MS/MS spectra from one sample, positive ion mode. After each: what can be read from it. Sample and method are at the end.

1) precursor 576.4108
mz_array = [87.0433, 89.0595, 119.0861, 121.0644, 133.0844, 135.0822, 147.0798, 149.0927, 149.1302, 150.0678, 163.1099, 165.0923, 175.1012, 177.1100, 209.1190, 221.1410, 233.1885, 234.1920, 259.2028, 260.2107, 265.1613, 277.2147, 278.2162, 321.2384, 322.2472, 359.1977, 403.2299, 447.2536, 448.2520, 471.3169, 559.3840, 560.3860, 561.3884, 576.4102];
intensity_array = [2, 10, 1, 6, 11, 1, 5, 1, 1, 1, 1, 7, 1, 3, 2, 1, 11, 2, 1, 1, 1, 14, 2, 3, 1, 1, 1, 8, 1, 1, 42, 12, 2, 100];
[M+NH4]+ of C30H54O9, probably Anapoe-X-114, CC(C)(C)CC(C)(C)c1ccc(OCCOCCOCCOCCOCCOCCOCCOCCO)cc1. It comes off at 14.6 min.
Ranked candidates for C30H54O9 [M+NH4]+: Anapoe-X-114, CC(C)(C)CC(C)(C)c1ccc(OCCOCCOCCOCCOCCOCCOCCOCCO)cc1, p=0.74; CCCCCCCCc1ccc(OCCOCCOCCOCCOCCOCCOCCOCCO)cc1, p=0.04; other, p=0.22
Peak formulas, by exact mass: 87.0433 C4H7O2+; 89.0595 C4H9O2+; 147.0798 C10H11O+; 277.2147 C18H29O2+; 447.2536 C22H39O9+; 559.3840 C30H55O9+; 576.4102 C30H58NO9+ precursor

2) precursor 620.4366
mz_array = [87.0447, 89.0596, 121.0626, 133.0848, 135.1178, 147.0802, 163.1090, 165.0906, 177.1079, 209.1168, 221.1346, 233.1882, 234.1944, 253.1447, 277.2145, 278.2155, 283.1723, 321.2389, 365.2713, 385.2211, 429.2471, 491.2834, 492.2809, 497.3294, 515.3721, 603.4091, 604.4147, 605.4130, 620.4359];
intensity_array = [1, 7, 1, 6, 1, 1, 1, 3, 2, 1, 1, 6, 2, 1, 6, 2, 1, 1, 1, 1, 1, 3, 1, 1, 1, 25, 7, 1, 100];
Tentatively Igepal CA, CC(C)(C)CC(C)(C)c1ccc(OCCOCCOCCOCCOCCOCCOCCOCCOCCO)cc1 (C32H58O10, [M+NH4]+). Likely class: Benzene and substituted derivatives. It comes off at 14.7 min.
Ranked candidates for C32H58O10 [M+NH4]+: Igepal CA, CC(C)(C)CC(C)(C)c1ccc(OCCOCCOCCOCCOCCOCCOCCOCCOCCO)cc1, p=0.59; CCCCCCCCc1ccc(OCCOCCOCCOCCOCCOCCOCCOCCOCCO)cc1, p=0.13; other, p=0.28
Peak formulas, by exact mass: 89.0596 C4H9O2+; 147.0802 C10H11O+; 277.2145 C18H29O2+; 283.1723 C12H27O7+; 321.2389 C20H33O3+; 491.2834 C24H43O10+; 603.4091 C32H59O10+; 620.4359 C32H62NO10+ precursor

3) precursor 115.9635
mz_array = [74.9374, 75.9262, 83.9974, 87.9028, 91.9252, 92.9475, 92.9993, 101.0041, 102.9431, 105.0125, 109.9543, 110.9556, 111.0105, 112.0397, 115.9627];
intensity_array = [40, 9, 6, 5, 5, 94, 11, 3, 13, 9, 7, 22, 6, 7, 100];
Likely inorganic or metal-containing ion. It comes off at 14.7 min.

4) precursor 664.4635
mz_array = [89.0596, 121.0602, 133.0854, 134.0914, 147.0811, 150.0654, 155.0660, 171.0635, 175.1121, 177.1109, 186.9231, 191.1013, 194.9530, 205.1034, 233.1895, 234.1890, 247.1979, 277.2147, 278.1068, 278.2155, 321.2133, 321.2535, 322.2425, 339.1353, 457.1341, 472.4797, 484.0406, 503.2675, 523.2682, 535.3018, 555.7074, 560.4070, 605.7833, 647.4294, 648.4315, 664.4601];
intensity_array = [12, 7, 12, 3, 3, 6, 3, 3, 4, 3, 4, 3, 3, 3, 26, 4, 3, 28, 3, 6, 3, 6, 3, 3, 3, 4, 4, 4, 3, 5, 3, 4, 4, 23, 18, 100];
Ion formula probably C34H66NO11+. It comes off at 14.7 min.
Peak formulas, by exact mass: 89.0596 C4H9O2+; 147.0811 C10H11O+; 171.0635 C8H11O4+; 175.1121 C12H15O+; 277.2147 C18H29O2+; 321.2535 C24H33+; 647.4294 C34H63O11+; 648.4315 C33H62NO11+; 664.4601 C34H66NO11+ precursor

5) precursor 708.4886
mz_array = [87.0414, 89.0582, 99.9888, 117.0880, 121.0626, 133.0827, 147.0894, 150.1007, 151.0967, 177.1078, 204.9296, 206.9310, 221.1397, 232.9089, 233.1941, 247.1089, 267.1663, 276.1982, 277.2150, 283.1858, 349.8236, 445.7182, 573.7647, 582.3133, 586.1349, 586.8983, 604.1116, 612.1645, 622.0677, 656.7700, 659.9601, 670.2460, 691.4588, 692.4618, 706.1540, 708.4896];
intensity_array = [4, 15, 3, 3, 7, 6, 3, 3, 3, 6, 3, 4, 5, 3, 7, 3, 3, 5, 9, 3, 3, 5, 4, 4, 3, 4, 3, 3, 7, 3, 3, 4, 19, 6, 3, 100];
Ion formula probably C36H70NO12+. It comes off at 14.7 min.

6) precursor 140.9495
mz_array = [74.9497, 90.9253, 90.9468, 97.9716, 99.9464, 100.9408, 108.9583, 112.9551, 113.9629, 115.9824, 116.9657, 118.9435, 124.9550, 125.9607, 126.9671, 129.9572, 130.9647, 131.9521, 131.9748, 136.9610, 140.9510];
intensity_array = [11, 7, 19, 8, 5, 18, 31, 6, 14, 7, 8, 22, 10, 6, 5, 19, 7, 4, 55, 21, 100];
Likely inorganic or metal-containing ion. A better scan would help confirm this. It comes off at 14.7 min.

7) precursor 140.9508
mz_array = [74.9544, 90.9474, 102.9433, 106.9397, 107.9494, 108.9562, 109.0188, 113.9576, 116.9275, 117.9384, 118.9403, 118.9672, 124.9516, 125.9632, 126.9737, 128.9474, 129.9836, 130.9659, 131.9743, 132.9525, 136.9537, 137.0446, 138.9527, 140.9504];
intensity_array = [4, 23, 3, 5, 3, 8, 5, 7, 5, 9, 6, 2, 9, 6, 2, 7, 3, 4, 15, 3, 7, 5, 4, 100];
Likely inorganic or metal-containing ion. A better scan would help confirm this. It comes off at 14.8 min.

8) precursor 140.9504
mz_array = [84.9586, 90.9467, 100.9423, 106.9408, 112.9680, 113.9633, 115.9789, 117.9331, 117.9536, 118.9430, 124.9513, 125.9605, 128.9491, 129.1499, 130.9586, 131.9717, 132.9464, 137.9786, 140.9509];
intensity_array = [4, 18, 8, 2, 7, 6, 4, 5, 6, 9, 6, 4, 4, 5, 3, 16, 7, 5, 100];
Likely inorganic or metal-containing ion. A better scan would help confirm this. It comes off at 14.8 min.

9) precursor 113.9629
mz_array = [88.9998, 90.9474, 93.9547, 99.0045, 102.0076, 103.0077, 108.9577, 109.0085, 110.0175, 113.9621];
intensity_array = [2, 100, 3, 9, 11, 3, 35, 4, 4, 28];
Likely inorganic or metal-containing ion. It comes off at 14.8 min.

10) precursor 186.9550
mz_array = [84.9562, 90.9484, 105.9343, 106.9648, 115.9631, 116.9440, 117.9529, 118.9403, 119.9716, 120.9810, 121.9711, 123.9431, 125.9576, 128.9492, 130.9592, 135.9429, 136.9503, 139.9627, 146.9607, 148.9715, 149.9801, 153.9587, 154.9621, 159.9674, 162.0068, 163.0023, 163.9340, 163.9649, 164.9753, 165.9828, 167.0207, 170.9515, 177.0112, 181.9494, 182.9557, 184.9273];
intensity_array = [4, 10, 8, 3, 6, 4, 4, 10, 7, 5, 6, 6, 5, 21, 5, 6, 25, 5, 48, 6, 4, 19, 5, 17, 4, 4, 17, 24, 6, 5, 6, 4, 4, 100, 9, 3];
Likely inorganic or metal-containing ion. A better scan would help confirm this. It comes off at 14.8 min.

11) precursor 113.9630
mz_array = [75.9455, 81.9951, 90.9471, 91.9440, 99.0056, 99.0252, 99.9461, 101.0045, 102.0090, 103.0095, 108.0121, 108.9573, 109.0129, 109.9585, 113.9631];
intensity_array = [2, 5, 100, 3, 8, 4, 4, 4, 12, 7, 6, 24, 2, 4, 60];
Likely inorganic or metal-containing ion. It comes off at 14.8 min.

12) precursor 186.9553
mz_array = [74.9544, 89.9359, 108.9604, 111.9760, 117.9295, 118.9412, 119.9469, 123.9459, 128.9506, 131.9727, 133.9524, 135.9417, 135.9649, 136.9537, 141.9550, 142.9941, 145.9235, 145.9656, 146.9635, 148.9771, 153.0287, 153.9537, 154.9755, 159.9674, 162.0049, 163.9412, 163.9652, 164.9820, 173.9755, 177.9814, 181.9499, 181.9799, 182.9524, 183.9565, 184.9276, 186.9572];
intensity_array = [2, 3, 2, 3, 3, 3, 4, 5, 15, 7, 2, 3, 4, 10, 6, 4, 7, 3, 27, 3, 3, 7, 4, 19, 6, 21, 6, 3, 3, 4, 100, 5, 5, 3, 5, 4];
Likely inorganic or metal-containing ion. It comes off at 14.8 min.

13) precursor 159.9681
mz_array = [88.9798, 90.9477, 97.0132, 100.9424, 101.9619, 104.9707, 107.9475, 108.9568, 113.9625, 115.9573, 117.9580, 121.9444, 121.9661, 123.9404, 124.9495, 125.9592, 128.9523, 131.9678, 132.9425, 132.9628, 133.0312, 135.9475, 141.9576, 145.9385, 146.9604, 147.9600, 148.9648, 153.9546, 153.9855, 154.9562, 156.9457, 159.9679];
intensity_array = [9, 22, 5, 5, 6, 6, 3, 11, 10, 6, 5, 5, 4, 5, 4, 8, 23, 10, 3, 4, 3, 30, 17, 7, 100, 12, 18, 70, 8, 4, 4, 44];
Likely inorganic or metal-containing ion. It comes off at 14.8 min.

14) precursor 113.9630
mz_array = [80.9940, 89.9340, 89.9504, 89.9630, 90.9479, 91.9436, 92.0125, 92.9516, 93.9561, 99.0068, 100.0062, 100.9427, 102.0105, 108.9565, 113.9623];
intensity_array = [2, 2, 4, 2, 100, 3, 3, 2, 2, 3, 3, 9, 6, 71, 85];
Likely inorganic or metal-containing ion. It comes off at 14.8 min.

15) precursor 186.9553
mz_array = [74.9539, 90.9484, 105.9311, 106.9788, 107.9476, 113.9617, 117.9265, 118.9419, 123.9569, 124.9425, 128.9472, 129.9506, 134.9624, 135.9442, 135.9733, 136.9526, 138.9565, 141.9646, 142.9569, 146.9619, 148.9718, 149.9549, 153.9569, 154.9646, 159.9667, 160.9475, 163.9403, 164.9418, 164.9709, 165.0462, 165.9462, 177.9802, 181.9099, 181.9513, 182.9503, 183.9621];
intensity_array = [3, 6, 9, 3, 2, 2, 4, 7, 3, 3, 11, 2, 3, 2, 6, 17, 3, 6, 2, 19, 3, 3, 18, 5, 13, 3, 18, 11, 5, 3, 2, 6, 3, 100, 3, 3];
Likely inorganic or metal-containing ion. It comes off at 14.9 min.

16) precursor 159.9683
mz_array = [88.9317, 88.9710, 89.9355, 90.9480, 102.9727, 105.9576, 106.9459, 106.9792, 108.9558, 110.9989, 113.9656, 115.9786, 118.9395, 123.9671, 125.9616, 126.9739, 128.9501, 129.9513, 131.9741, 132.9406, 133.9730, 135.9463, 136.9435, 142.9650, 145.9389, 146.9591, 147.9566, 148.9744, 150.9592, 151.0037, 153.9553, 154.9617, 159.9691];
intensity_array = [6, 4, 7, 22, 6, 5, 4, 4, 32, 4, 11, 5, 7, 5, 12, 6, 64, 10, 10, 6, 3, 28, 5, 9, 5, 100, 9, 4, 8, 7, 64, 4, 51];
Likely inorganic or metal-containing ion. It comes off at 14.9 min.

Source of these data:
MS platform: maXis 4G
Run type: blank
Dataset: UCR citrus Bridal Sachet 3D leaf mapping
